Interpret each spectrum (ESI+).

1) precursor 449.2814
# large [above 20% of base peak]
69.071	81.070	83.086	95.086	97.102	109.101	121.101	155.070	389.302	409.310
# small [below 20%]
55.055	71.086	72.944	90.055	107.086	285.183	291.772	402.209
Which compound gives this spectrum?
Low-mass fragments fit 155.070 C8H11O3+, 109.101 C8H13+, 107.086 C8H11+, 95.086 C7H11+, 90.055 C3H8NO2+. It comes off at 59.2 min.

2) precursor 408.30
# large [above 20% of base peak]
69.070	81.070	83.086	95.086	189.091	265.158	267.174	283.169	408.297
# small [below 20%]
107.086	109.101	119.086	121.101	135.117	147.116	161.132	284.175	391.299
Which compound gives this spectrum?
Low-mass fragments fit 161.132 C12H17+, 147.116 C11H15+, 135.117 C10H15+, 119.086 C9H11+, 109.101 C8H13+, 107.086 C8H11+, 95.086 C7H11+. It comes off at 59.8 min.

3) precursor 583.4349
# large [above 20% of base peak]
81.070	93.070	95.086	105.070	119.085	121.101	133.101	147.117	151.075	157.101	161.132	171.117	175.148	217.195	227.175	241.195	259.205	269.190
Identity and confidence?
Low-mass fragments fit 171.117 C13H15+, 161.132 C12H17+, 157.101 C12H13+, 151.075 C9H11O2+, 147.117 C11H15+, 133.101 C10H13+, 119.085 C9H11+, 105.070 C8H9+, 95.086 C7H11+, 93.070 C7H9+. It comes off at 58.5 min.

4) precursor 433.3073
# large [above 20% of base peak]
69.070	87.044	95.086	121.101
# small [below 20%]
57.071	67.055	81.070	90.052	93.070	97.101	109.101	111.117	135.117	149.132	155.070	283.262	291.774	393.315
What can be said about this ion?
Low-mass fragments fit 155.070 C8H11O3+, 149.132 C11H17+, 135.117 C10H15+, 111.117 C8H15+, 109.101 C8H13+, 97.101 C7H13+, 95.086 C7H11+, 93.070 C7H9+. It comes off at 59.2 min.

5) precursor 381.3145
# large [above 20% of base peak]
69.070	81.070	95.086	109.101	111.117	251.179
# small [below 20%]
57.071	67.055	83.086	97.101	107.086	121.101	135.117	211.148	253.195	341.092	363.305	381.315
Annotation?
Low-mass fragments fit 135.117 C10H15+, 111.117 C8H15+, 109.101 C8H13+, 107.086 C8H11+, 97.101 C7H13+, 95.086 C7H11+. It comes off at 59.1 min.

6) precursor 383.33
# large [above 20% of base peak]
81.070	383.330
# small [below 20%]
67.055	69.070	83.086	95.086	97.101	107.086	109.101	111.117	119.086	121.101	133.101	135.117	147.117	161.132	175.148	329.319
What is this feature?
Low-mass fragments fit 161.132 C12H17+, 147.117 C11H15+, 135.117 C10H15+, 133.101 C10H13+, 119.086 C9H11+, 111.117 C8H15+, 109.101 C8H13+, 107.086 C8H11+, 97.101 C7H13+, 95.086 C7H11+. It comes off at 60.0 min.

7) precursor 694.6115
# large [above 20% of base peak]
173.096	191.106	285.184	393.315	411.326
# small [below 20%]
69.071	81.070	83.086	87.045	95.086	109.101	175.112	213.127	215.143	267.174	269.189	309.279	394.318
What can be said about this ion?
Low-mass fragments fit 109.101 C8H13+, 95.086 C7H11+. It comes off at 59.2 min.

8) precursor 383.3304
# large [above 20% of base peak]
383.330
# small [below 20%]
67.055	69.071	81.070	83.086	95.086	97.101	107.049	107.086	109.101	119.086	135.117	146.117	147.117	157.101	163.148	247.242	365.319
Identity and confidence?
Low-mass fragments fit 163.148 C12H19+, 157.101 C12H13+, 147.117 C11H15+, 146.117 C7H16NO2+, 135.117 C10H15+, 119.086 C9H11+, 109.101 C8H13+, 107.086 C8H11+, 107.049 C7H7O+, 97.101 C7H13+, 95.086 C7H11+. It comes off at 59.6 min.

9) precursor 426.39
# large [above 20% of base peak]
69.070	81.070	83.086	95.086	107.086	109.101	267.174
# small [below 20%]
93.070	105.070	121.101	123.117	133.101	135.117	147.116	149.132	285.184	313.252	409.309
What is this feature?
Low-mass fragments fit 149.132 C11H17+, 147.116 C11H15+, 135.117 C10H15+, 133.101 C10H13+, 123.117 C9H15+, 109.101 C8H13+, 107.086 C8H11+, 105.070 C8H9+, 95.086 C7H11+, 93.070 C7H9+. It comes off at 59.9 min.

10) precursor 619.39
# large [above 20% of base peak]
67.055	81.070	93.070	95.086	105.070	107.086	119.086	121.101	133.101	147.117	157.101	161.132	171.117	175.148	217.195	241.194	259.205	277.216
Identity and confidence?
Low-mass fragments fit 171.117 C13H15+, 161.132 C12H17+, 157.101 C12H13+, 147.117 C11H15+, 133.101 C10H13+, 119.086 C9H11+, 107.086 C8H11+, 105.070 C8H9+, 95.086 C7H11+, 93.070 C7H9+. It comes off at 58.4 min.

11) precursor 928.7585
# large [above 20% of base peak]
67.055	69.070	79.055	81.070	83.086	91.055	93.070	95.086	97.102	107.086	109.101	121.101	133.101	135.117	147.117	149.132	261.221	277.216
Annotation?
Low-mass fragments fit 149.132 C11H17+, 147.117 C11H15+, 135.117 C10H15+, 133.101 C10H13+, 109.101 C8H13+, 107.086 C8H11+, 97.102 C7H13+, 95.086 C7H11+, 93.070 C7H9+, 91.055 C7H7+. Commonly read as 91.055 (benzyl or tropylium), though other structures fit. It comes off at 58.4 min.

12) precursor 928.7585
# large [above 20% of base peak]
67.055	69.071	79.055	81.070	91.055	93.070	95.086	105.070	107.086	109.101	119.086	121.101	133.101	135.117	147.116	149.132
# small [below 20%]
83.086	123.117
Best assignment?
Low-mass fragments fit 149.132 C11H17+, 147.116 C11H15+, 135.117 C10H15+, 133.101 C10H13+, 123.117 C9H15+, 119.086 C9H11+, 109.101 C8H13+, 107.086 C8H11+, 105.070 C8H9+, 95.086 C7H11+, 93.070 C7H9+, 91.055 C7H7+. Commonly read as 91.055 (benzyl or tropylium), though other structures fit. It comes off at 59.5 min.

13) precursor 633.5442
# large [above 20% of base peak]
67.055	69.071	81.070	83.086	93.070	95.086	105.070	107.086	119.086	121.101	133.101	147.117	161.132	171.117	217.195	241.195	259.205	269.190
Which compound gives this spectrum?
Low-mass fragments fit 171.117 C13H15+, 161.132 C12H17+, 147.117 C11H15+, 133.101 C10H13+, 119.086 C9H11+, 107.086 C8H11+, 105.070 C8H9+, 93.070 C7H9+. It comes off at 58.5 min.

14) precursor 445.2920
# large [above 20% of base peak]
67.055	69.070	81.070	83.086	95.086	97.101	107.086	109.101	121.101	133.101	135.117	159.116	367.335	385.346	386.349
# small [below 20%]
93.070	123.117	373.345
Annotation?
Low-mass fragments fit 159.116 C12H15+, 135.117 C10H15+, 133.101 C10H13+, 123.117 C9H15+, 109.101 C8H13+, 107.086 C8H11+, 97.101 C7H13+, 95.086 C7H11+, 93.070 C7H9+. It comes off at 58.8 min.

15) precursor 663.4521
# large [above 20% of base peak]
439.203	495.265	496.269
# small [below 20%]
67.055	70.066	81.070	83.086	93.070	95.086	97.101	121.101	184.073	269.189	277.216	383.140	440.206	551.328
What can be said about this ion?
Low-mass fragments fit 97.101 C7H13+, 95.086 C7H11+, 93.070 C7H9+. It comes off at 58.7 min.

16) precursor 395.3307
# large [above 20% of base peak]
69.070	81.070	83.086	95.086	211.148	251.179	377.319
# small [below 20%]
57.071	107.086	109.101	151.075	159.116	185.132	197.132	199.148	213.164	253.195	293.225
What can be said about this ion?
Low-mass fragments fit 159.116 C12H15+, 109.101 C8H13+, 107.086 C8H11+, 95.086 C7H11+. It comes off at 59.0 min.

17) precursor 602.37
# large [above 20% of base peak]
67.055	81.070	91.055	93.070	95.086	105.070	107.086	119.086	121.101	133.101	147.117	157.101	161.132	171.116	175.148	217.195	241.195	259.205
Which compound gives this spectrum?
Low-mass fragments fit 171.116 C13H15+, 161.132 C12H17+, 157.101 C12H13+, 147.117 C11H15+, 133.101 C10H13+, 119.086 C9H11+, 107.086 C8H11+, 105.070 C8H9+, 95.086 C7H11+, 93.070 C7H9+, 91.055 C7H7+. Commonly read as 91.055 (benzyl or tropylium), though other structures fit. It comes off at 58.5 min.

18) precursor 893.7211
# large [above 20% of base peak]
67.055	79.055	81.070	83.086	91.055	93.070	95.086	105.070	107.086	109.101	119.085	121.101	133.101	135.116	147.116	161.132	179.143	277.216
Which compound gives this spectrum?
Low-mass fragments fit 161.132 C12H17+, 147.116 C11H15+, 135.116 C10H15+, 133.101 C10H13+, 119.085 C9H11+, 109.101 C8H13+, 107.086 C8H11+, 105.070 C8H9+, 95.086 C7H11+, 93.070 C7H9+, 91.055 C7H7+, 79.055 C6H7+. Commonly read as 91.055 (benzyl or tropylium), though other structures fit. It comes off at 58.7 min.

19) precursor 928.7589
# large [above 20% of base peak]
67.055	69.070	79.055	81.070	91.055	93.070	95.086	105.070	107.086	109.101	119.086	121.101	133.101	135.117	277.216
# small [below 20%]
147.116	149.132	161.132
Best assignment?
Low-mass fragments fit 161.132 C12H17+, 149.132 C11H17+, 147.116 C11H15+, 135.117 C10H15+, 133.101 C10H13+, 119.086 C9H11+, 109.101 C8H13+, 107.086 C8H11+, 105.070 C8H9+, 95.086 C7H11+, 93.070 C7H9+, 91.055 C7H7+. Commonly read as 91.055 (benzyl or tropylium), though other structures fit. It comes off at 58.8 min.

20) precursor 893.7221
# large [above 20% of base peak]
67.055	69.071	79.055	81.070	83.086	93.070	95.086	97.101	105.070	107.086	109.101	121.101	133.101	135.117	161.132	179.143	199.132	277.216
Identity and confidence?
Low-mass fragments fit 161.132 C12H17+, 135.117 C10H15+, 133.101 C10H13+, 109.101 C8H13+, 107.086 C8H11+, 105.070 C8H9+, 97.101 C7H13+, 95.086 C7H11+, 93.070 C7H9+, 83.086 C6H11+. It comes off at 58.4 min.

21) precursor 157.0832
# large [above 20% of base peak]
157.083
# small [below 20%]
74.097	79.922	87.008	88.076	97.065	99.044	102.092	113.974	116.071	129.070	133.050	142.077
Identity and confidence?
Low-mass fragments fit 116.071 C5H10NO2+, 99.044 C5H7O2+. It comes off at 59.5 min.

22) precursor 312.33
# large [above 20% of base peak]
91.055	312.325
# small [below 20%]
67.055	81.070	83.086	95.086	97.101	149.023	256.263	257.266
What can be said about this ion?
Low-mass fragments fit 97.101 C7H13+, 95.086 C7H11+, 91.055 C7H7+. Commonly read as 91.055 (benzyl or tropylium), though other structures fit. It comes off at 59.4 min.

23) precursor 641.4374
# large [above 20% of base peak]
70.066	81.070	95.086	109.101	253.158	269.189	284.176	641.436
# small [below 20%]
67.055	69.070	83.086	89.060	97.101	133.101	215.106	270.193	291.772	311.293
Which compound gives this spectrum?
Low-mass fragments fit 133.101 C10H13+, 109.101 C8H13+, 97.101 C7H13+, 95.086 C7H11+, 89.060 C4H9O2+, 83.086 C6H11+. Commonly read as 89.060 (polyethylene glycol unit), though other structures fit. It comes off at 58.5 min.

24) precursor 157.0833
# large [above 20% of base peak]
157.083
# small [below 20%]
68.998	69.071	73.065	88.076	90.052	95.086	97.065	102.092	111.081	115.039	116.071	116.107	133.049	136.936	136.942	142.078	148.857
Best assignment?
Low-mass fragments fit 116.071 C5H10NO2+, 88.076 C4H10NO+. It comes off at 58.7 min.

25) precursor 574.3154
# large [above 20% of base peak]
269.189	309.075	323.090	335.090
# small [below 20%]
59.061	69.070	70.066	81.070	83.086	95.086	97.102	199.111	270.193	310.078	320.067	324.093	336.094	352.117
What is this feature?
Low-mass fragments fit 97.102 C7H13+, 95.086 C7H11+. It comes off at 58.8 min.

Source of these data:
Sample origin: Aspergillus wentii
Acquired on: Q Exactive
Study: FAC-MS A terreus
Accession: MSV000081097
